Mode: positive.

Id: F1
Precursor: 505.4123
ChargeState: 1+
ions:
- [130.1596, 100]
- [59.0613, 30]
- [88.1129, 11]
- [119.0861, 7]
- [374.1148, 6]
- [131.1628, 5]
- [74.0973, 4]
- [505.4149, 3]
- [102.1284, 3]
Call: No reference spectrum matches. Ranked ion formulas (unconfirmed): C29H53N4O3+, score 0.12. Small ions: 130.1596 C8H20N+, 119.0861 C9H11+, 88.1129 C5H14N+, 59.0613 C2H7N2+. Elutes at 2.0 min.

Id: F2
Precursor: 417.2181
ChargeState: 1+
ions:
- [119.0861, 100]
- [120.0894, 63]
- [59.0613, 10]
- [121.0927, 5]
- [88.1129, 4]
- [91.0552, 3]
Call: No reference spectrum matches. Ranked ion formulas (unconfirmed): C26H29N2O3+, score 0.43. Small ions: 119.0861 C9H11+, 59.0613 C2H7N2+. Elutes at 2.3 min.

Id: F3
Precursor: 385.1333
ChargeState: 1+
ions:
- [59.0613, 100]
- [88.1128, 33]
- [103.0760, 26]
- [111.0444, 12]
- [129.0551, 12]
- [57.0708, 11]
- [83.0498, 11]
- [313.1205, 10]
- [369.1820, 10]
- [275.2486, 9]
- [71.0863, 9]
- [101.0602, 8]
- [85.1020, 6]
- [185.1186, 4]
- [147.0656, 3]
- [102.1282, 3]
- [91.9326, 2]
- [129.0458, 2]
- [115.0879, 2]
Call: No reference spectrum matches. No formula scored well. Small ions: 88.1128 C5H14N+, 85.1020 C6H13+, 71.0863 C5H11+, 59.0613 C2H7N2+, 57.0708 C4H9+. Elutes at 2.5 min.

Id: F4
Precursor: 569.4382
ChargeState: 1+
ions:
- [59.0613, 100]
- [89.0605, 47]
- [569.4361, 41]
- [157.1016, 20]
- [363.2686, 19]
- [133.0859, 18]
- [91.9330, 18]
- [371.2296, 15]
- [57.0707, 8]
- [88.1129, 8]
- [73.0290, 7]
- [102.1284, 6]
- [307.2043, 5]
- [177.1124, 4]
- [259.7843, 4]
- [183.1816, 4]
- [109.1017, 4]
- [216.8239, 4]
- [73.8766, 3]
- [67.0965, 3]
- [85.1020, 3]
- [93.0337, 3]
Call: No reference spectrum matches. No formula scored well. Small ions: 102.1284 C6H16N+, 89.0605 C4H9O2+, 88.1129 C5H14N+, 73.0290 C3H5O2+, 59.0613 C2H7N2+, 57.0707 C4H9+. Elutes at 6.3 min.

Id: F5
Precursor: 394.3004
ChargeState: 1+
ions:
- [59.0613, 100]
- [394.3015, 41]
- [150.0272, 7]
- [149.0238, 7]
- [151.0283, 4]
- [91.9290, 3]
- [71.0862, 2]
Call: The ion is C22H42NaO4+. The selected precursor is its M+1 isotope peak. Elutes at 6.8 min.

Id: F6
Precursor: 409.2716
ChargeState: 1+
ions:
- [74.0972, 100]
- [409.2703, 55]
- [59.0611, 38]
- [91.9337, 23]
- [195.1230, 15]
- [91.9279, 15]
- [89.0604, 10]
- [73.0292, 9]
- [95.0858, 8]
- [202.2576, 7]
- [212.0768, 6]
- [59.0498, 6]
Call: The ion is C22H42KO4+. Another ion of the same compound would help confirm this. Some main peaks are unassigned, so the spectrum may be mixed. Elutes at 6.9 min.

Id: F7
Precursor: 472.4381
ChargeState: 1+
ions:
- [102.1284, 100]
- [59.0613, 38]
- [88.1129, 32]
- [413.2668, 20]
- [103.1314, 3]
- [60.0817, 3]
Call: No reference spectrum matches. Ranked ion formulas (unconfirmed): C29H54N5+, score 0.13. Small ions: 102.1284 C6H16N+, 88.1129 C5H14N+, 59.0613 C2H7N2+. Elutes at 6.9 min.

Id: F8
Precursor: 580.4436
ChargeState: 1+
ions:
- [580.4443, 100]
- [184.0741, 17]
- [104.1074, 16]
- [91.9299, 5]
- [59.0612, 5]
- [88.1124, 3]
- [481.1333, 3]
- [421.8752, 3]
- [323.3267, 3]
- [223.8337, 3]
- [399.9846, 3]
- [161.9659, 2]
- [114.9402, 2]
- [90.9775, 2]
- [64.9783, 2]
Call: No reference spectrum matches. No formula scored well. Small ions: 104.1074 C5H14NO+, 88.1124 C5H14N+, 59.0612 C2H7N2+. Elutes at 8.2 min.

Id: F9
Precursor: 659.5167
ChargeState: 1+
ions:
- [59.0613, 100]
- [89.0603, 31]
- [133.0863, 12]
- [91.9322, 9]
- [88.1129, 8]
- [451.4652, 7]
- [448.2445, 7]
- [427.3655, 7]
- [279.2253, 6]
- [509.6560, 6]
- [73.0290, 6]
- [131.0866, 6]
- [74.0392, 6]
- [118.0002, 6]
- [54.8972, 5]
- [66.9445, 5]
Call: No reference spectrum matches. No formula scored well. Small ions: 131.0866 C10H11+, 89.0603 C4H9O2+, 88.1129 C5H14N+, 73.0290 C3H5O2+, 59.0613 C2H7N2+. Elutes at 8.8 min.

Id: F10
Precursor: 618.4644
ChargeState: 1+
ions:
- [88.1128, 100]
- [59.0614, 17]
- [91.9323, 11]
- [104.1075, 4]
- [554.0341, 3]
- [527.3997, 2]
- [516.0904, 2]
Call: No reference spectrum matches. No formula scored well. Small ions: 88.1128 C5H14N+, 59.0614 C2H7N2+. Elutes at 9.5 min.

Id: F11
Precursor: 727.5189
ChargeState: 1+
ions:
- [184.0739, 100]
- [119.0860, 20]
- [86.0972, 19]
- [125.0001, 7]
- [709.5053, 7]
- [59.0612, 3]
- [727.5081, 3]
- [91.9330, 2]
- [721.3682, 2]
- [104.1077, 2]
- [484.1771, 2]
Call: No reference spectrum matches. No formula scored well. Small ions: 119.0860 C9H11+, 86.0972 C5H12N+. Elutes at 11.3 min.

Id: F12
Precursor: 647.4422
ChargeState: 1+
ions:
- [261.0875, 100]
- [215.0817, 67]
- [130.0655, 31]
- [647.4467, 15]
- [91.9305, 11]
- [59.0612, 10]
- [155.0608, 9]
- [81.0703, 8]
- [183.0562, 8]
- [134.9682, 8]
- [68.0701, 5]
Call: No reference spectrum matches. No formula scored well. Small ions: 81.0703 C6H9+, 59.0612 C2H7N2+. Elutes at 11.3 min.

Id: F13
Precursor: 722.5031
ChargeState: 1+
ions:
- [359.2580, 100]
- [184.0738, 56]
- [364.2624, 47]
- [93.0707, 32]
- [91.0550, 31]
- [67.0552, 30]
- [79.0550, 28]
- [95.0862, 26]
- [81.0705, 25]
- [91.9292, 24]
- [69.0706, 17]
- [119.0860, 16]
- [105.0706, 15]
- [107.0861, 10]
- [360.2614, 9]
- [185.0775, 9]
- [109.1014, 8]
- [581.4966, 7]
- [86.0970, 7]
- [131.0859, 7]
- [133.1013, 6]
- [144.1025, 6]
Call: A weak lead: PE O-34:3, C39H74NO7P, [M+Na]+. Another ion of the same compound would help confirm this. Elutes at 12.4 min.
Assigned peaks: 67.0552 = C5H7+; 69.0706 = C5H9+; 79.0550 = C6H7+; 81.0705 = C6H9+; 86.0970 = C5H12N+; 91.0550 = C7H7+; 93.0707 = C7H9+; 95.0862 = C7H11+; 105.0706 = C8H9+; 107.0861 = C8H11+; 109.1014 = C8H13+; 119.0860 = C9H11+; 131.0859 = C10H11+; 133.1013 = C10H13+; 144.1025 = C7H14NO2+

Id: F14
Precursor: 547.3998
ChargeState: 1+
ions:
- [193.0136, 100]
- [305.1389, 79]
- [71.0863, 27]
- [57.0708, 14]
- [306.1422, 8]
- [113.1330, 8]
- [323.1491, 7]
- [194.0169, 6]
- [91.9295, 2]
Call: Likely formula C33H54O6 ([M+H]+, ion C33H55O6+). Elutes at 12.4 min.
Ranked candidates for C33H54O6 [M+H]+: Tris(2-ethylhexyl)trimellitate, CCCCC(CC)COC(=O)c1ccc(C(=O)OCC(CC)CCCC)c(C(=O)OCC(CC)CCCC)c1 30%; tris(6-methylheptyl) benzene-1,2,4-tricarboxylate, CC(C)CCCCCOC(=O)c1ccc(C(=O)OCCCCCC(C)C)c(C(=O)OCCCCCC(C)C)c1 12%; trioctyl benzene-1,2,4-tricarboxylate, CCCCCCCCOC(=O)c1ccc(C(=O)OCCCCCCCC)c(C(=O)OCCCCCCCC)c1 11%; tris(2-ethylhexyl) benzene-1,2,3-tricarboxylate, CCCCC(CC)COC(=O)c1cccc(C(=O)OCC(CC)CCCC)c1C(=O)OCC(CC)CCCC 4%; tris(6-methylheptyl) benzene-1,2,3-tricarboxylate, CC(C)CCCCCOC(=O)c1cccc(C(=O)OCCCCCC(C)C)c1C(=O)OCCCCCC(C)C 4%; none of these 39%
Assigned peaks: 57.0708 = C4H9+; 71.0863 = C5H11+; 113.1330 = C8H17+; 193.0136 = C9H5O5+; 305.1389 = C17H21O5+; 323.1491 = C17H23O6+

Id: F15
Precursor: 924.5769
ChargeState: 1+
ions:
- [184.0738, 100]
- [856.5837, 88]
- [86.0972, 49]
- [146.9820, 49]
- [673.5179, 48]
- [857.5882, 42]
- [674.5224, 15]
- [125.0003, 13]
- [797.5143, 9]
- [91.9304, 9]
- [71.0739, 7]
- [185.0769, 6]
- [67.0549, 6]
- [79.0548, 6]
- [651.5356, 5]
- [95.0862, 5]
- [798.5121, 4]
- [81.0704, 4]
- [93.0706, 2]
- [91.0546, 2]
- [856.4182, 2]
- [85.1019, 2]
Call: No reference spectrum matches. No formula scored well. Small ions: 86.0972 C5H12N+, 79.0548 C6H7+, 67.0549 C5H7+. Elutes at 12.7 min.

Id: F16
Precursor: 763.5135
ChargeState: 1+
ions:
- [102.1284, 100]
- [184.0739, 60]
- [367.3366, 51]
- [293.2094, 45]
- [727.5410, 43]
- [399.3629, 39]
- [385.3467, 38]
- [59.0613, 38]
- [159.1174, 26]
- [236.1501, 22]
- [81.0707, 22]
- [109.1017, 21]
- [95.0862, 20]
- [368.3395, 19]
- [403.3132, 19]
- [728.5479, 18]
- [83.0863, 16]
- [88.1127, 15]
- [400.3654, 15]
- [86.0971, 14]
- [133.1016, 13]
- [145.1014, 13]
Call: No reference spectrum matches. No formula scored well. Precursor loses HCl to 727.5410. Small ions: 109.1017 C8H13+, 102.1284 C6H16N+, 95.0862 C7H11+, 88.1127 C5H14N+, 86.0971 C5H12N+, 83.0863 C6H11+, 81.0707 C6H9+, 59.0613 C2H7N2+. Elutes at 15.0 min.

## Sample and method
Organism or sample type: Homo sapiens
MS platform: Q-Exactive
Preparation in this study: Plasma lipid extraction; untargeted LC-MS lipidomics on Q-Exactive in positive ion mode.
Material: plasma
Method: positive mode LC-MS, Q-Exactive
Clinical group: normal control
Project: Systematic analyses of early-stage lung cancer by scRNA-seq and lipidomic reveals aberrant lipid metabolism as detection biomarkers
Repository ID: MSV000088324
